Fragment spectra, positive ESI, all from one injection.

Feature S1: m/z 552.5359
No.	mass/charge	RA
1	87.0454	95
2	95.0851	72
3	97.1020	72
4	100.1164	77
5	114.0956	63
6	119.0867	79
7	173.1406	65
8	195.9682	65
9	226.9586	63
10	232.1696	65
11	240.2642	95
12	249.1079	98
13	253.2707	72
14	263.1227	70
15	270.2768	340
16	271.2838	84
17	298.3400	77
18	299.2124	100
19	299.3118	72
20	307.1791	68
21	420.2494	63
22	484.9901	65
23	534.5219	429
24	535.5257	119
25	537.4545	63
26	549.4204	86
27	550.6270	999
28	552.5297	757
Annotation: By mass alone: 119.0867 C9H11+, 97.1020 C7H13+, 95.0851 C7H11+. No formula scored well. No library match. Eluted at 584 s.

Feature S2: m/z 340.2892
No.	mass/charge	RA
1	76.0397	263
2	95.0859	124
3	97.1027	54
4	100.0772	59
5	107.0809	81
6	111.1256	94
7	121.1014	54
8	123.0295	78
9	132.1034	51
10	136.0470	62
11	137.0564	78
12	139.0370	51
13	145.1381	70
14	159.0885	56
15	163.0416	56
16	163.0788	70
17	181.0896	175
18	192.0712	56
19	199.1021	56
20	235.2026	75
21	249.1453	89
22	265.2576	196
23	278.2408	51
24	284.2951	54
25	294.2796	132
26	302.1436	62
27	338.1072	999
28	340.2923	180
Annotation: Losses from the precursor: C2H5NO2 to 265.2576. By mass alone: 121.1014 C9H13+, 107.0809 C3H11N2O2+, 95.0859 C7H11+, 76.0397 C2H6NO2+. No formula scored well. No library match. Eluted at 416 s.

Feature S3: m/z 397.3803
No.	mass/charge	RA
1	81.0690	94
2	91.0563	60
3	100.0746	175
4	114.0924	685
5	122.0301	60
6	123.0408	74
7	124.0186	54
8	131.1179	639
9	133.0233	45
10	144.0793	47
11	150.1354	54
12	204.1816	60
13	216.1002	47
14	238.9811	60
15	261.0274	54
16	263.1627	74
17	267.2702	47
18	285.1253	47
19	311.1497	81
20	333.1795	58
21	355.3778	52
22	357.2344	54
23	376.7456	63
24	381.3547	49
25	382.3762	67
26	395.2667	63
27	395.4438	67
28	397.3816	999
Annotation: Best ion formula, uncertain: C24H49N2O2+. Eluted at 438 s.
Assigned peaks: m/z 114.0924 C6H12NO+; m/z 131.1179 C6H15N2O+; m/z 267.2702 C18H35O+; m/z 397.3816 C24H49N2O2+ (precursor)
Possible structures for C24H48N2O2 [M+H]+ (probability): CCCCCCCCCCCCCCCCCC(=O)NCCCCNC(C)=O (in silico) 0.13; N-[4-(dimethylamino)-4-oxobutyl]octadecanamide, CCCCCCCCCCCCCCCCCC(=O)NCCCC(=O)N(C)C 0.04; not listed 0.83

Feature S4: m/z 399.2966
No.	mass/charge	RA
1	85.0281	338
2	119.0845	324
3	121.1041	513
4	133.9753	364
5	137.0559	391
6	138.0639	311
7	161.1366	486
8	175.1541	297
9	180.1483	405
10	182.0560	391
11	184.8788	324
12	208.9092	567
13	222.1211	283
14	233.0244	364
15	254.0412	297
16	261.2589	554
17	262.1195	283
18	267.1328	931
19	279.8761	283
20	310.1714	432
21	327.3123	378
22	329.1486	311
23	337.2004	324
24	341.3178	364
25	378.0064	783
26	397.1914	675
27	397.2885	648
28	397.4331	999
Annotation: By mass alone: 85.0281 C4H5O2+. No formula scored well. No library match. Eluted at 558 s.

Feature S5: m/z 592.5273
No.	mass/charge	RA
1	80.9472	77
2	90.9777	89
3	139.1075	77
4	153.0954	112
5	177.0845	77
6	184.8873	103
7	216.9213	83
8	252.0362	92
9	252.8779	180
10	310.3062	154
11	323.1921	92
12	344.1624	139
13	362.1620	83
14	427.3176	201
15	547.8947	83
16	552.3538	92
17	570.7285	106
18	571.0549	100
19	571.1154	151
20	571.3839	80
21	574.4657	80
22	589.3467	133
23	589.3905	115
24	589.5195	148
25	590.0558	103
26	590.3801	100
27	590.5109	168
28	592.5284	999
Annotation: Best ion formula, uncertain: C35H71NNaO4+. Another ion of the same compound would help confirm this. Some main peaks are unassigned, so the spectrum may be mixed. Eluted at 518 s.

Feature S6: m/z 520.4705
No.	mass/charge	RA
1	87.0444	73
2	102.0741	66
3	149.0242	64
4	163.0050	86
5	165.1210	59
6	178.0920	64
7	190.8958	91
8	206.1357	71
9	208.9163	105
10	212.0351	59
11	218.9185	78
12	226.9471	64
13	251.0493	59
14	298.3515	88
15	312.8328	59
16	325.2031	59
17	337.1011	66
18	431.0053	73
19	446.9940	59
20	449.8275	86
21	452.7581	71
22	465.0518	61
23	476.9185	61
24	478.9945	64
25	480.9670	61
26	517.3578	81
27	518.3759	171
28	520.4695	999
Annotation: The ion is C31H63NNaO3+. Another ion of the same compound would help confirm this. Eluted at 543 s.

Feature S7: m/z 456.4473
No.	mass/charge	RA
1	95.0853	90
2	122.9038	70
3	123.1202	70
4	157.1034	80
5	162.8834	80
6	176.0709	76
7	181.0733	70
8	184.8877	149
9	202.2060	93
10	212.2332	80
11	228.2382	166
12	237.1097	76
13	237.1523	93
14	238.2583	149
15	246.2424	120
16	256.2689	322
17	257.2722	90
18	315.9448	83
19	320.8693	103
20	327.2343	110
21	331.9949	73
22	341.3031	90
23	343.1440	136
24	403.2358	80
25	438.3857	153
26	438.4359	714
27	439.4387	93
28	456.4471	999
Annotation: Losses from the precursor: H2O to 438.4359. By mass alone: 95.0853 C7H11+. No formula scored well. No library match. Eluted at 500 s.

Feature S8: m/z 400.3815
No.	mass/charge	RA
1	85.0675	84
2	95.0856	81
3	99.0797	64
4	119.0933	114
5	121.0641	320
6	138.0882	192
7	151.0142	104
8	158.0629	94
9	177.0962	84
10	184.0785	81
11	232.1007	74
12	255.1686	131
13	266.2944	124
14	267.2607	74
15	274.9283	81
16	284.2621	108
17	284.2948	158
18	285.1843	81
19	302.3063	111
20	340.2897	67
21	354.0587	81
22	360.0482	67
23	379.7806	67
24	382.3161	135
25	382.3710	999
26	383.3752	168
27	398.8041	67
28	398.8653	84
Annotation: Best ion formula, uncertain: C24H50NO3+. A better scan would help confirm this. Eluted at 443 s.
Assigned peaks: m/z 95.0856 C7H11+; m/z 99.0797 C6H11O+; m/z 121.0641 C8H9O+; m/z 284.2948 C18H38NO+; m/z 302.3063 C18H40NO2+ (loss of C6H10O); m/z 382.3710 C24H48NO2+ (loss of H2O)

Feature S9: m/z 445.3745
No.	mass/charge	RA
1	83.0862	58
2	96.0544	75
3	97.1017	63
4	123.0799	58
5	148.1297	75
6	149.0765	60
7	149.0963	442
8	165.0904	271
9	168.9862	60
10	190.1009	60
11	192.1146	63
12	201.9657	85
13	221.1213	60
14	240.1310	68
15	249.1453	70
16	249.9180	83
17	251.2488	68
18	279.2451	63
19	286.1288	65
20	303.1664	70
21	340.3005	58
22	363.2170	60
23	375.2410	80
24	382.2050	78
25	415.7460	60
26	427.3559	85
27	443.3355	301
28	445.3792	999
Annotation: By mass alone: 97.1017 C7H13+, 83.0862 C6H11+. No formula scored well. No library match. Eluted at 440 s.

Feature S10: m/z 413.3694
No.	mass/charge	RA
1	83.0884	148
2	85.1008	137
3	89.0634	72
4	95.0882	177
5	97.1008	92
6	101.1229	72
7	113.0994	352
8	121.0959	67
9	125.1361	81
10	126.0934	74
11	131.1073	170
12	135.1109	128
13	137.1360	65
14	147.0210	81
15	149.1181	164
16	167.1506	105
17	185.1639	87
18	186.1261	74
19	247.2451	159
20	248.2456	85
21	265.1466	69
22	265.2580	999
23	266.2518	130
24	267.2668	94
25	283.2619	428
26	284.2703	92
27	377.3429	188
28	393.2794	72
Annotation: By mass alone: 149.1181 C7H17O3+, 131.1073 C7H15O2+, 97.1008 C7H13+, 85.1008 C6H13+. No formula scored well. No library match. Eluted at 501 s.

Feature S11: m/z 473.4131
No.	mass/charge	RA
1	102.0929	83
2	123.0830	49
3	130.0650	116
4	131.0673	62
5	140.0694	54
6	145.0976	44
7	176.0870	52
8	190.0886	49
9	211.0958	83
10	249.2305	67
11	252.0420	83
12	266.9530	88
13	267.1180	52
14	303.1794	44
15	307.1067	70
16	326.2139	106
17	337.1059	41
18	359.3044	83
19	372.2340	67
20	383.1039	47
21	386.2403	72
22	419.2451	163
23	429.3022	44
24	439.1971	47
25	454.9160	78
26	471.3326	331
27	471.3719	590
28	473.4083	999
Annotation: By mass alone: 145.0976 C6H13N2O2+, 130.0650 C9H8N+. Possible markers: 130.0650 (indole methylene). No formula scored well. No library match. Eluted at 451 s.

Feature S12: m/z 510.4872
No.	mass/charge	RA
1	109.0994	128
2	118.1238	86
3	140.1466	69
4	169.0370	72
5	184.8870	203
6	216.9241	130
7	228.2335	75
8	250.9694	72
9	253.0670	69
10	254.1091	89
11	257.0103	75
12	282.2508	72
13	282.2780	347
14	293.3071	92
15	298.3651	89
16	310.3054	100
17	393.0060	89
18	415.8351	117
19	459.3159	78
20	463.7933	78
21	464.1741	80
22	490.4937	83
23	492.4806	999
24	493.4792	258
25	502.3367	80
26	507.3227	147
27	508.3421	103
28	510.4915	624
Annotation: A weak lead: Cer 32:1;O2, C32H63NO3, [M+H]+. Eluted at 536 s.

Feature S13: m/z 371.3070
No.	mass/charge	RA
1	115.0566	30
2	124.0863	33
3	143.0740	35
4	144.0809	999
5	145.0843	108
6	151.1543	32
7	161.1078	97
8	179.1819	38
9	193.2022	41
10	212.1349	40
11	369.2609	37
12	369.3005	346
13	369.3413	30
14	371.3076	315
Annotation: C24H39N2O+; most likely C24H38N2O as [M+H]+. No structure assigned. Class: Indoles and derivatives. Eluted at 428 s.
Assigned peaks: m/z 144.0809 C10H10N+; m/z 161.1078 C10H13N2+; m/z 371.3076 C24H39N2O+ (precursor)
Possible structures for C24H38N2O [M+H]+ (probability): tryptamine-C14:0, CCCCCCCCCCCCCC(=O)NCCc1c[nH]c2ccccc12 0.30; not listed 0.70

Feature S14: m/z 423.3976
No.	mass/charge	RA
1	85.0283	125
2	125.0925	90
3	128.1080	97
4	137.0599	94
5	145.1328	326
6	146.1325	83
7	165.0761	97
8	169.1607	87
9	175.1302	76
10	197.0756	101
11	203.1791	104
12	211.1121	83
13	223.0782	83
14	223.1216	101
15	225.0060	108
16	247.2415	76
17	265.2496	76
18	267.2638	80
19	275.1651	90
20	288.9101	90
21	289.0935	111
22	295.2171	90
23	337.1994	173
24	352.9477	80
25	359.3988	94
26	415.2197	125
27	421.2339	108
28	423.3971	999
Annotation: By mass alone: 128.1080 C7H14NO+, 85.0283 C4H5O2+. No formula scored well. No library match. Eluted at 440 s.

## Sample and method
Organism: Homo sapiens
Instrument: impact
Clinical group: healthy
Time: day 2
Extract: ethanol-water (9:1)
Material: feces
Method: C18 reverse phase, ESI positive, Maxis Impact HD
Project: Malawi Legume Study
